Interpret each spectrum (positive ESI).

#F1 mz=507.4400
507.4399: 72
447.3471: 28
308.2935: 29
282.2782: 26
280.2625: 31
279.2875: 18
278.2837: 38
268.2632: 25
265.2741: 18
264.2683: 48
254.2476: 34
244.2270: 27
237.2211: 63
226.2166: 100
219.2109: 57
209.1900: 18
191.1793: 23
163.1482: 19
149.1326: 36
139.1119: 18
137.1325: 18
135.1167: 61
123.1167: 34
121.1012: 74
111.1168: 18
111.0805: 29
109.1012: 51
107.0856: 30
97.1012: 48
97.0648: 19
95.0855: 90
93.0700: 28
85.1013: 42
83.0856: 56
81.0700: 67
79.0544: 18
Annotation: By mass alone: 163.1482 C12H19+, 137.1325 C10H17+, 111.1168 C8H15+, 109.1012 C8H13+, 107.0856 C8H11+, 97.1012 C7H13+, 95.0855 C7H11+, 93.0700 C7H9+, 85.1013 C6H13+, 83.0856 C6H11+, 81.0700 C6H9+, 79.0544 C6H7+. Retention time: 9.6 min.

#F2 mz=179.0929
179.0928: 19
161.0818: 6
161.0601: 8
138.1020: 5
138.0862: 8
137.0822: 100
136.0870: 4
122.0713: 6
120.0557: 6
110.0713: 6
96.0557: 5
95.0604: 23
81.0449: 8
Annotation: C8H11N4O+; most likely C8H10N4O as [M+H]+. No structure assigned. Retention time: 9.6 min.
Fragment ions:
81.0449 C4H5N2+ (loss of C4H6N2O)
95.0604 C5H7N2+ (loss of C3H4N2O)
96.0557 C4H6N3+ (loss of C4H5NO)
110.0713 C5H8N3+ (loss of C3H3NO)
120.0557 C6H6N3+ (loss of C2H5NO)
122.0713 C6H8N3+ (loss of C2H3NO)
136.0870 C7H10N3+ (loss of HNCO)
137.0822 C6H9N4+ (loss of C2H2O)
161.0818 C8H9N4+ (loss of H2O)
179.0928 precursor

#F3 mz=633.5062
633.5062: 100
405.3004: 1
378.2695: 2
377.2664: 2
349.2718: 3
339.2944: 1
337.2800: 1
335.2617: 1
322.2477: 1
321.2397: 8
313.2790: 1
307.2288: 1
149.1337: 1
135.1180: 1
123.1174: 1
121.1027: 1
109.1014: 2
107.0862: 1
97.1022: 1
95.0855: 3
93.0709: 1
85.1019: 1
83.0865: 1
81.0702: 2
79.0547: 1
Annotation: C37H70NaO6+; most likely C37H70O6 as [M+Na]+. No structure assigned. This scan alone may not settle the call. Retention time: 9.6 min.
Fragment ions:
79.0547 C6H7+
81.0702 C6H9+
83.0865 C6H11+
85.1019 C6H13+
93.0709 C7H9+
95.0855 C7H11+
107.0862 C8H11+
109.1014 C8H13+
321.2397 C18H34NaO3+
349.2718 C20H38NaO3+
377.2664 C21H38NaO4+
633.5062 precursor

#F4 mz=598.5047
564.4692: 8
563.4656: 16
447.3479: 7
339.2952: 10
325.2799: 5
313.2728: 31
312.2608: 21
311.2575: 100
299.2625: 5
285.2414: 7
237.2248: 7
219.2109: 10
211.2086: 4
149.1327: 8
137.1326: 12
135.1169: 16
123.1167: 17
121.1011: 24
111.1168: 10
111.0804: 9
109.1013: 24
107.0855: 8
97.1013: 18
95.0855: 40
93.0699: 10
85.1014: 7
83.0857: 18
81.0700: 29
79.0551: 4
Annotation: Ion formula probably C35H68NO6+. Retention time: 9.6 min.
Fragment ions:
79.0551 C6H7+
81.0700 C6H9+
83.0857 C6H11+
85.1014 C6H13+
93.0699 C7H9+
95.0855 C7H11+
97.1013 C7H13+
107.0855 C8H11+
109.1013 C8H13+
111.0804 C7H11O+
111.1168 C8H15+
137.1326 C10H17+
219.2109 C16H27+
285.2414 C17H33O3+
311.2575 C19H35O3+
313.2728 C19H37O3+
563.4656 C35H63O5+ (loss of H2O + NH3)

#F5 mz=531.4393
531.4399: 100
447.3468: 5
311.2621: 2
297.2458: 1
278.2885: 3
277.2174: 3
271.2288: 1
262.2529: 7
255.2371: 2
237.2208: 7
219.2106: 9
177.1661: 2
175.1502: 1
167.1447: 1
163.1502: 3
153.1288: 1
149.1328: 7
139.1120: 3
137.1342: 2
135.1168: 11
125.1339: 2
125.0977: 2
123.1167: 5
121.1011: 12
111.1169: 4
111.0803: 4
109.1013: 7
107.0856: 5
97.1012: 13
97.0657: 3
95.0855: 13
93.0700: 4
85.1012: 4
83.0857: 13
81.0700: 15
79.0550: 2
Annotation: Formula candidates: C34H59O4+, score 0.60. Assuming C34H59O4+: fragment formulas: 447.3468 C28H47O4+, 277.2174 C18H29O2+, 237.2208 C16H29O+, 219.2106 C16H27+, 139.1120 C9H15O+, 111.1169 C8H15+, 111.0803 C7H11O+, 109.1013 C8H13+, 107.0856 C8H11+, 97.1012 C7H13+, 97.0657 C6H9O+, 95.0855 C7H11+, 93.0700 C7H9+, 85.1012 C6H13+, 83.0857 C6H11+, 81.0700 C6H9+, 79.0550 C6H7+. Retention time: 9.6 min.

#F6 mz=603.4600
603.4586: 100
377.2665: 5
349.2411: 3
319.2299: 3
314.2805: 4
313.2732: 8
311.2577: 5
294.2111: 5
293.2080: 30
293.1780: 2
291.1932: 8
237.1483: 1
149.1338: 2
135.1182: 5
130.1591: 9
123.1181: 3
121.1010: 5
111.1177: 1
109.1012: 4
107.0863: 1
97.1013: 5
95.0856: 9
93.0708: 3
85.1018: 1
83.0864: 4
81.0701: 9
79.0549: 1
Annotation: Ion formula probably C35H64NaO6+. Retention time: 9.6 min.
Fragment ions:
79.0549 C6H7+
81.0701 C6H9+
83.0864 C6H11+
85.1018 C6H13+
93.0708 C7H9+
95.0856 C7H11+
97.1013 C7H13+
107.0863 C8H11+
109.1012 C8H13+
111.1177 C8H15+
237.1483 C14H21O3+
291.1932 C16H28NaO3+
293.2080 C16H30NaO3+
311.2577 C19H35O3+
313.2732 C19H37O3+
377.2665 C21H38NaO4+
603.4586 precursor

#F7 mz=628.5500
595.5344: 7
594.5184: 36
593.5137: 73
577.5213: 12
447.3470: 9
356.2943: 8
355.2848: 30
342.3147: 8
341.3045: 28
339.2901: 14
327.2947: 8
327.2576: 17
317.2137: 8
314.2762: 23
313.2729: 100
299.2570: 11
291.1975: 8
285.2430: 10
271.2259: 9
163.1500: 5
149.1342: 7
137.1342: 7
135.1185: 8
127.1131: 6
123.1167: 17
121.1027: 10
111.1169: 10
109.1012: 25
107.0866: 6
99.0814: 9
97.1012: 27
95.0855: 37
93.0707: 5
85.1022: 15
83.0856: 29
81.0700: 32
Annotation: Ion formula probably C37H74NO6+. Retention time: 9.6 min.
Fragment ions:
81.0700 C6H9+
83.0856 C6H11+
85.1022 C6H13+
93.0707 C7H9+
95.0855 C7H11+
97.1012 C7H13+
99.0814 C6H11O+
109.1012 C8H13+
111.1169 C8H15+
271.2259 C16H31O3+
285.2430 C17H33O3+
299.2570 C18H35O3+
313.2729 C19H37O3+
327.2576 C22H33NO+•
339.2901 C21H39O3+
341.3045 C21H41O3+
342.3147 C24H40N+
355.2848 C21H39O4+
593.5137 C37H69O5+ (loss of H2O + NH3)

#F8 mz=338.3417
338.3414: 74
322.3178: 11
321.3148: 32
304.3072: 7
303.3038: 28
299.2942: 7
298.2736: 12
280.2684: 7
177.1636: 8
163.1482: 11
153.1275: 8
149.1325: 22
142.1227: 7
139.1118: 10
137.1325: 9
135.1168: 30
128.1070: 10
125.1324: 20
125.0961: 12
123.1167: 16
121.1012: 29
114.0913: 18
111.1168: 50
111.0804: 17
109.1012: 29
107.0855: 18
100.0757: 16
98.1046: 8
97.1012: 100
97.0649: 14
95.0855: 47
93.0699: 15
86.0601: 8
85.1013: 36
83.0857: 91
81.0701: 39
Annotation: Tentatively the lipid FA 22:1 amide (C22H43NO, [M+H]+). Retention time: 9.6 min.
Fragment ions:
81.0701 C6H9+
83.0857 C6H11+
85.1013 C6H13+
86.0601 C4H8NO+
93.0699 C7H9+
95.0855 C7H11+
97.0649 C6H9O+
97.1012 C7H13+
100.0757 C5H10NO+
107.0855 C8H11+
109.1012 C8H13+
111.0804 C7H11O+
111.1168 C8H15+
114.0913 C6H12NO+
125.0961 C8H13O+
125.1324 C9H17+
128.1070 C7H14NO+
137.1325 C10H17+
139.1118 C9H15O+
142.1227 C8H16NO+
153.1275 C10H17O+
163.1482 C12H19+
177.1636 C13H21+
303.3038 C22H39+ (loss of H2O + NH3)
321.3148 C22H41O+ (loss of NH3)
338.3414 precursor

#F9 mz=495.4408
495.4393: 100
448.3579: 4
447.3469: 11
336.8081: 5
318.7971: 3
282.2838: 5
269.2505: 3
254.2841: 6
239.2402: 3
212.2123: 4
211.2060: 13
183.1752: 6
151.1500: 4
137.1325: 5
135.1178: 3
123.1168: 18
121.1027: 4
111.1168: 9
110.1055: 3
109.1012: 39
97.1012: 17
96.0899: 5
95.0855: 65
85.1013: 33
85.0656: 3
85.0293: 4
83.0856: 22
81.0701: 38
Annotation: Ion formula probably C31H59O4+. Retention time: 9.7 min.
Fragment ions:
81.0701 C6H9+
83.0856 C6H11+
85.0293 C4H5O2+
85.0656 C5H9O+
85.1013 C6H13+
95.0855 C7H11+
97.1012 C7H13+
109.1012 C8H13+
111.1168 C8H15+
137.1325 C10H17+
183.1752 C12H23O+
211.2060 C14H27O+
495.4393 precursor

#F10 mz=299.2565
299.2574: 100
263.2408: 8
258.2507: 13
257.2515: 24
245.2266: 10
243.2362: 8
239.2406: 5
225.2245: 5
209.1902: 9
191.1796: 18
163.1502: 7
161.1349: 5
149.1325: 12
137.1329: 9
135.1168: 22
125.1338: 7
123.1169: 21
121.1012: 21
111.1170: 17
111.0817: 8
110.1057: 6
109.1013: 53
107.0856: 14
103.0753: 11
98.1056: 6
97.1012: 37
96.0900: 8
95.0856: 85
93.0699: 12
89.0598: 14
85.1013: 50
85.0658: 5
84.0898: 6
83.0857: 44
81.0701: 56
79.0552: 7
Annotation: Ion formula probably C18H35O3+. Retention time: 9.6 min.
Fragment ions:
79.0552 C6H7+
81.0701 C6H9+
83.0857 C6H11+
85.0658 C5H9O+
85.1013 C6H13+
93.0699 C7H9+
95.0856 C7H11+
97.1012 C7H13+
103.0753 C5H11O2+
107.0856 C8H11+
109.1013 C8H13+
111.1170 C8H15+
137.1329 C10H17+
209.1902 C14H25O+ (loss of C4H10O2)
245.2266 C18H29+ (loss of 3 H2O)
299.2574 precursor

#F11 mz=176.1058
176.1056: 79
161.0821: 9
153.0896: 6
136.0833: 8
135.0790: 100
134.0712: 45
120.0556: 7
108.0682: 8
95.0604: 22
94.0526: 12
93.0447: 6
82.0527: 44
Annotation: By mass alone: 134.0712 C7H8N3+, 120.0556 C6H6N3+. Retention time: 9.7 min.

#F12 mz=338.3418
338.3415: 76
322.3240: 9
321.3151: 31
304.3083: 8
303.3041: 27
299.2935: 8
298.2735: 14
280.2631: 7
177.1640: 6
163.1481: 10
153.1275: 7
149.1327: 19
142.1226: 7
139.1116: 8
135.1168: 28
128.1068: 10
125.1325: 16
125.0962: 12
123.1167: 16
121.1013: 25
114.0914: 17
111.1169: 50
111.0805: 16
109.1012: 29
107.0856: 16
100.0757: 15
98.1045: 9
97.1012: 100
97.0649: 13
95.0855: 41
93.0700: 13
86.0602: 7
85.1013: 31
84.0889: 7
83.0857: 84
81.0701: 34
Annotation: Tentatively the lipid FA 22:1 amide (C22H43NO, [M+H]+). Retention time: 9.8 min.
Fragment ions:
81.0701 C6H9+
83.0857 C6H11+
85.1013 C6H13+
86.0602 C4H8NO+
93.0700 C7H9+
95.0855 C7H11+
97.0649 C6H9O+
97.1012 C7H13+
100.0757 C5H10NO+
107.0856 C8H11+
109.1012 C8H13+
111.0805 C7H11O+
111.1169 C8H15+
114.0914 C6H12NO+
125.0962 C8H13O+
125.1325 C9H17+
128.1068 C7H14NO+
139.1116 C9H15O+
142.1226 C8H16NO+
153.1275 C10H17O+
163.1481 C12H19+
177.1640 C13H21+
280.2631 C18H34NO+ (loss of C4H10)
303.3041 C22H39+ (loss of H2O + NH3)
321.3151 C22H41O+ (loss of NH3)
338.3415 precursor

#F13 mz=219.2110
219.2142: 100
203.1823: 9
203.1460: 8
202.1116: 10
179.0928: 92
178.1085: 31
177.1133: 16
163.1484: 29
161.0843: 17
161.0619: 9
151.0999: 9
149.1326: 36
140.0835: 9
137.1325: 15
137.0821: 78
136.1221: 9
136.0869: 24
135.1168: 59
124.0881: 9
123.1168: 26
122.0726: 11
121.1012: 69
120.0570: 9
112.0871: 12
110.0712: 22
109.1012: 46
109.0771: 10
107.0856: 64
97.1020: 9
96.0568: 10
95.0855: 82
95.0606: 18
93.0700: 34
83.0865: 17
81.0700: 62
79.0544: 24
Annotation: Precursor loses C4H8 to 163.1484. By mass alone: 163.1484 C12H19+, 137.1325 C10H17+, 109.1012 C8H13+, 107.0856 C8H11+, 97.1020 C7H13+, 95.0855 C7H11+, 93.0700 C7H9+, 83.0865 C6H11+, 81.0700 C6H9+, 79.0544 C6H7+. Retention time: 9.7 min.

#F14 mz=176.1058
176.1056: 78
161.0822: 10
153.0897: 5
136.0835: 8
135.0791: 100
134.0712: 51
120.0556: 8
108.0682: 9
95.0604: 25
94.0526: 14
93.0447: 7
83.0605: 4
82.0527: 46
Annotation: By mass alone: 134.0712 C7H8N3+, 120.0556 C6H6N3+. Retention time: 9.5 min.

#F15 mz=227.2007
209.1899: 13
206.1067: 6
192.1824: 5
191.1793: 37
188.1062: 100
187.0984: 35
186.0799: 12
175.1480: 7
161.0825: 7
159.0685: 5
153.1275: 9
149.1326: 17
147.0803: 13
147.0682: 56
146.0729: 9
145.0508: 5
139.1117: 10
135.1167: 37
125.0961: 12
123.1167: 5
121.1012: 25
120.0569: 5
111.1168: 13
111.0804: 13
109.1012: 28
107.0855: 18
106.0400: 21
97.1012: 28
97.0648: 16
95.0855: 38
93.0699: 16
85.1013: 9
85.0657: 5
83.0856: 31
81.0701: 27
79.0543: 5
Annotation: Composition C14H27O2+; not identified further. Retention time: 9.6 min.
Fragment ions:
79.0543 C6H7+
81.0701 C6H9+
83.0856 C6H11+
85.0657 C5H9O+
85.1013 C6H13+
93.0699 C7H9+
95.0855 C7H11+
97.0648 C6H9O+
97.1012 C7H13+
107.0855 C8H11+
109.1012 C8H13+
111.0804 C7H11O+
111.1168 C8H15+
125.0961 C8H13O+
139.1117 C9H15O+ (loss of C5H12O)
153.1275 C10H17O+ (loss of C4H10O)
175.1480 C13H19+ (loss of CH8O2)
191.1793 C14H23+ (loss of 2 H2O)
209.1899 C14H25O+ (loss of H2O)
Structure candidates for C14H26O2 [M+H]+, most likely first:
18% delta-Tetradecalactone, CCCCCCCCCC1CCCC(=O)O1
6% gamma-Tetradecalactone, CCCCCCCCCCC1CCC(=O)O1
76% not listed

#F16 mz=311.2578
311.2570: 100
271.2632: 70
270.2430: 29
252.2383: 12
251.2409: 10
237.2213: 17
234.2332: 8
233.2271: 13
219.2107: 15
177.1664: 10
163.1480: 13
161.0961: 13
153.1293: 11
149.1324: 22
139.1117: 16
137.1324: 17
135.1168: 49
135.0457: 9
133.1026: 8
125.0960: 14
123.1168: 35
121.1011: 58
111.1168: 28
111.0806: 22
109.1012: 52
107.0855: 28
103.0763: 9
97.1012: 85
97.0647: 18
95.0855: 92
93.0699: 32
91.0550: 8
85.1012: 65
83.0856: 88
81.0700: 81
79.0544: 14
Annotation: Composition C19H35O3+; not identified further. This scan alone may not settle the call. Retention time: 9.6 min.
Fragment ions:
79.0544 C6H7+
81.0700 C6H9+
83.0856 C6H11+
85.1012 C6H13+
91.0550 C7H7+
93.0699 C7H9+
95.0855 C7H11+
97.0647 C6H9O+
97.1012 C7H13+
103.0763 C5H11O2+
107.0855 C8H11+
109.1012 C8H13+
111.0806 C7H11O+
111.1168 C8H15+
125.0960 C8H13O+
137.1324 C10H17+
139.1117 C9H15O+
161.0961 C11H13O+
163.1480 C12H19+
219.2107 C16H27+ (loss of C3H8O3)
233.2271 C17H29+ (loss of C2H6O3)
237.2213 C16H29O+ (loss of C3H6O2)
311.2570 precursor

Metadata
The study covers: Homo sapiens, Propionibacterium acnes
Mass spectrometer: Q Exactive
Study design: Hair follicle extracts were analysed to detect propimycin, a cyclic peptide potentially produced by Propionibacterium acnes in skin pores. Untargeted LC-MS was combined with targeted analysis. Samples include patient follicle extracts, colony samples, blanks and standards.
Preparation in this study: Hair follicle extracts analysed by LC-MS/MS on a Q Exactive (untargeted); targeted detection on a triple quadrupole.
Material: hair follicle extract
Data set: hair follicles propimycin detection
